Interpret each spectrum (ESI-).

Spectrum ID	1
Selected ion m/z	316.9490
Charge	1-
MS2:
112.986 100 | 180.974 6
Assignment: Reads as salt cluster ion (C5H5O10Na4-). A better scan would help confirm this. (p = 0.88). RT 7.8 min. Collision energy 37.

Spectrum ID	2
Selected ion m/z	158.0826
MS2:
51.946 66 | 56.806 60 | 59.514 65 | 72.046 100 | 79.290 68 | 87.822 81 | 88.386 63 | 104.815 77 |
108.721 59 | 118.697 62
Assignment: Best ion formula, uncertain: C7H12NO3-. A better scan would help confirm this. Much of the strong signal is not assigned to this ion. RT 7.8 min. Collision energy 37.

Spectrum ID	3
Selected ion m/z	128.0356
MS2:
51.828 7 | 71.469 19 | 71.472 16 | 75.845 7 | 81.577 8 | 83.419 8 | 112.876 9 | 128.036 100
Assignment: Ion formula C5H6NO3-; adduct and structure open. A better scan would help confirm this. RT 7.9 min. Collision energy 37.

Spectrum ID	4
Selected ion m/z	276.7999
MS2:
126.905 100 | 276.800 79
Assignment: Reads as inorganic or metal-containing ion. (p = 0.65). RT 7.9 min. Collision energy 37.

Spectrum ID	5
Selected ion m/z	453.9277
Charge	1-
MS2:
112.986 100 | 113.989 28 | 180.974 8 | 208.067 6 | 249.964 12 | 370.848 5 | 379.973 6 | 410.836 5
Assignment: Reads as inorganic or metal-containing ion. (p = 0.80). RT 7.9 min. Collision energy 37.

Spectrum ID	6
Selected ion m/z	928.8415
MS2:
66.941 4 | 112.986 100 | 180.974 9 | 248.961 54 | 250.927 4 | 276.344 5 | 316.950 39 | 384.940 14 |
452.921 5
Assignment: Reads as salt cluster ion (C14H10O24F6Na11-). (p = 0.85). RT 7.9 min. Collision energy 37.

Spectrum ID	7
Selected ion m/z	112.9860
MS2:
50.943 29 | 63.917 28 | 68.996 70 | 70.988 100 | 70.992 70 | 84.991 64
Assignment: Likely formula C2HF3O2 ([M-H]-, ion C2F3O2-). Much of the strong signal is not assigned to this ion. RT 7.9 min. Collision energy 37.

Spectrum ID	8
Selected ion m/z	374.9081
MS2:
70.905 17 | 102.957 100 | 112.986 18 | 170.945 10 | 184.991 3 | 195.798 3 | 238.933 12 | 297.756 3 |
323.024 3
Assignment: Reads as salt cluster ion (C5H5O10ClNa5-). (p = 0.97). RT 7.9 min. Collision energy 37.

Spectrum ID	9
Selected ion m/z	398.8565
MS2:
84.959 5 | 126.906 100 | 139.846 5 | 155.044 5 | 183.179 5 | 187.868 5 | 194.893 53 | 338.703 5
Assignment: Reads as inorganic or metal-containing ion. (p = 0.65). RT 7.9 min. Collision energy 37.

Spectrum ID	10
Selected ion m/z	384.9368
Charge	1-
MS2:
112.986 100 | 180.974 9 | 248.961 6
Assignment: Reads as salt cluster ion (C6O6F9Na2-). (p = 0.96). RT 7.9 min. Collision energy 37.

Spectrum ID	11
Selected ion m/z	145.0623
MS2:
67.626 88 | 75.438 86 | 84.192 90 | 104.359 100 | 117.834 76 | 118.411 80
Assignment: Ion formula C5H9N2O3-; adduct and structure open. A better scan would help confirm this. Much of the strong signal is not assigned to this ion. RT 8.0 min. Collision energy 37.

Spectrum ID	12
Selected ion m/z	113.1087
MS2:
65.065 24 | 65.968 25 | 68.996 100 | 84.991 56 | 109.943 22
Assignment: Best ion formula, uncertain: C6H13N2-. Much of the strong signal is not assigned to this ion. The spectrum may be mixed. RT 8.0 min. Collision energy 37.

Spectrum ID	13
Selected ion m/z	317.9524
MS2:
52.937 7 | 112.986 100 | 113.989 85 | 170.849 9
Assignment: Reads as inorganic or metal-containing ion. (p = 0.65). RT 8.1 min. Collision energy 37.

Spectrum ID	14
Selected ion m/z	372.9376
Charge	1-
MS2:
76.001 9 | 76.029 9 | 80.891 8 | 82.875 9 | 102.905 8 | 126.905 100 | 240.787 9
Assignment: Reads as inorganic or metal-containing ion. (p = 0.65). RT 8.1 min. Collision energy 37.

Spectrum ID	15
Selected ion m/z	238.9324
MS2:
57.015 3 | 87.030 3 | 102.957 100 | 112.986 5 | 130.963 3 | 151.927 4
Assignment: Reads as inorganic or metal-containing ion. (p = 0.65). RT 8.1 min. Collision energy 37.

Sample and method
Source: Mus musculus
Instrument: Thermo Q Exactive Plus Orbitrap
Material: primary hepatocytes
Treatment: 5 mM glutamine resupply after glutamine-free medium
Time: 60 min after glutamine
Genotype: wild type
This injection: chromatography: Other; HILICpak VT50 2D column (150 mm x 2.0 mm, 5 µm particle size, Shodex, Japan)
Project: GLS2KO vs WT mouse hepatocytes
